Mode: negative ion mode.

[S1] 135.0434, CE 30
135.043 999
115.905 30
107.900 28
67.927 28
Ion formula C8H7O2-; adduct and structure open. May be an in-source fragment. The spectrum may be mixed. Elutes at 2.4 min.

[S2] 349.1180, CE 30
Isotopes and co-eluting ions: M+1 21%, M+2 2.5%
305.128 182 C19H17N2O2- loss of CO2
269.066 44
229.061 809 C12H9N2O3- (*C(=O)NC(Cc1c[nH]c2ccccc12)C(=O)O)
203.081 87 C11H11N2O2- (*NC(Cc1c[nH]c2ccccc12)C(=O)O)
199.086 33
186.055 311 C11H8NO2- (*C(Cc1c[nH]c2ccccc12)C(=O)O)
181.076 32
176.070 115 C10H10NO2-
159.092 120 C10H11N2-
157.076 210 C10H9N2-
147.044 39
146.060 38
145.028 686 C9H5O2- (*C(=O)C=Cc1ccc(O)cc1)
142.065 256 C10H8N-
119.049 999 C8H7O- (*C=Cc1ccc(O)cc1)
116.049 82 C8H6N- (*c1c[nH]c2ccccc12)
100.002 316 C3H2NO3-
[M-H]- of C20H18N2O4, probably O=C(C=Cc1ccc(O)cc1)NC(Cc1c[nH]c2ccccc12)C(=O)O. Estimated probability 0.75. Elutes at 2.4 min.
Ranked candidates for C20H18N2O4 [M-H]-: O=C(C=Cc1ccc(O)cc1)NC(Cc1c[nH]c2ccccc12)C(=O)O (0.75) | something else (0.25)

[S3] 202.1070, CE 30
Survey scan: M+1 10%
202.107 999 C9H16NO4- (precursor)
158.117 285 C8H16NO2- loss of CO2
116.070 190 C5H10NO2- loss of C4H6O2
100.075 33 C5H10NO-
57.033 154 C3H5O-
C9H16NO4-; most likely C9H17NO4 as [M-H]-. No structure assigned. Estimated probability 0.89. Elutes at 2.4 min.
Ranked candidates for C9H17NO4 [M-H]-: Valiloxybate, CC(C)C(N)C(=O)OCCCC(=O)O (0.15) | 3-[3-carboxypropyl(methyl)amino]-2-methylpropanoic acid, CC(CN(C)CCCC(=O)O)C(=O)O (0.04) | something else (0.81)

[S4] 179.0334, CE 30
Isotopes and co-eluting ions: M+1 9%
179.033 326 C9H7O4- (precursor)
135.043 999 C8H7O2- loss of CO2
C9H7O4-; most likely C9H8O4 as [M-H]-. No structure assigned. This scan alone may not settle the call. Estimated probability 0.91. Elutes at 2.4 min.
Ranked candidates for C9H8O4 [M-H]-: Caffeic acid, O=C(O)C=Cc1ccc(O)c(O)c1 (0.31) | Umbellic acid, O=C(O)C=Cc1ccc(O)cc1O (0.05) | 2,5-Dihydroxycinnamic acid, O=C(O)C=Cc1cc(O)ccc1O (0.03) | 2,3-Dihydroxycinnamic acid, O=C(O)C=Cc1cccc(O)c1O (0.03) | something else (0.58)

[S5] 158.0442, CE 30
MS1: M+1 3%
133.117 36
115.919 46
114.054 999 C5H8NO2- loss of CO2
102.054 369 C4H8NO2- loss of C2O2
99.924 49
92.954 34
88.039 79 C3H6NO2- loss of C3H2O2
87.062 36
86.059 62 C4H8NO- loss of C2O3
82.005 34
C6H8NO4-; most likely C6H9NO4 as [M-H]-. No structure assigned. Estimated probability 0.78. Elutes at 2.5 min.
Ranked candidates for C6H9NO4 [M-H]-: 2-(2-oxopropanoylamino)propanoic acid, CC(=O)C(=O)NC(C)C(=O)O (0.30) | something else (0.70)

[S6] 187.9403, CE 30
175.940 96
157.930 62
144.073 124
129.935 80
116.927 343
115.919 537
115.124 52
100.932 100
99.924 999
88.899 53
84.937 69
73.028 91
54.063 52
Reads as inorganic or metal-containing ion. Estimated probability 0.80. Elutes at 2.5 min.

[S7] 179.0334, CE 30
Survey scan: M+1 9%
179.033 320 C9H7O4- (precursor)
135.043 999 C8H7O2- loss of CO2
C9H7O4-; most likely C9H8O4 as [M-H]-. No structure assigned. This scan alone may not settle the call. Estimated probability 0.91. Elutes at 2.5 min.
Ranked candidates for C9H8O4 [M-H]-: Caffeic acid, O=C(O)C=Cc1ccc(O)c(O)c1 (0.31) | Umbellic acid, O=C(O)C=Cc1ccc(O)cc1O (0.05) | 2,5-Dihydroxycinnamic acid, O=C(O)C=Cc1cc(O)ccc1O (0.03) | 2,3-Dihydroxycinnamic acid, O=C(O)C=Cc1cccc(O)c1O (0.03) | something else (0.58)

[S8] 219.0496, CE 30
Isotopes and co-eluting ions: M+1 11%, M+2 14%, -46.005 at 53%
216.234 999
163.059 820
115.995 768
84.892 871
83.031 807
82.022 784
Ion formula C8H11O7-; adduct and structure open. This scan alone may not settle the call. Some main peaks are unassigned, so the spectrum may be mixed. Elutes at 2.5 min.

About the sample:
Source: Homo sapiens
Instrument: Thermo Q Exactive Plus Orbitrap
Study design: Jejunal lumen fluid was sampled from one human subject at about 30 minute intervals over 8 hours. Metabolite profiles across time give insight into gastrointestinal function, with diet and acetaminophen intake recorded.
Material: jejunum lumen supernatant
Time: time point 13
Method: HILIC, negative mode
Sample: factor: Time point 13
Title: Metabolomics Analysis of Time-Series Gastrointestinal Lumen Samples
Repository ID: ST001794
